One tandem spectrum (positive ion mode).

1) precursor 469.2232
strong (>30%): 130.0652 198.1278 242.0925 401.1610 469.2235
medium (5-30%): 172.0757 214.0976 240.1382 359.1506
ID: [M+H]+ of C28H28N4O3; best candidate, uncertain: 5-N-Acetylardeemin, C=CC(C)(C)C12CC3c4nc5ccccc5c(=O)n4C(C)C(=O)N3C1N(C(C)=O)c1ccccc12. Class: Indoles and derivatives. RT 5.0 min.
Chance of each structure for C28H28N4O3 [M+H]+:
  5-N-Acetylardeemin, C=CC(C)(C)C12CC3c4nc5ccccc5c(=O)n4C(C)C(=O)N3C1N(C(C)=O)c1ccccc12 54%
  not listed 46%
Peak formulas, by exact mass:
  m/z 130.0652 C9H8N+
  m/z 172.0757 C11H10NO+
  m/z 198.1278 C14H16N+
  m/z 214.0976 C12H12N3O+
  m/z 240.1382 C16H18NO+
  m/z 242.0925 C13H12N3O2+
  m/z 359.1506 C21H19N4O2+
  m/z 401.1610 C23H21N4O3+ (C5H8 lost)
  m/z 469.2235 C28H29N4O3+ (precursor)

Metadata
Organism or sample type: Zea mays, Bacillus subtilis
Mass spectrometer: Q-Exactive
Preparation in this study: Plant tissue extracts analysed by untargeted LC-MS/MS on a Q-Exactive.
Material: seed
Time: time point T4
Title: Corn Time Laps II
Tags: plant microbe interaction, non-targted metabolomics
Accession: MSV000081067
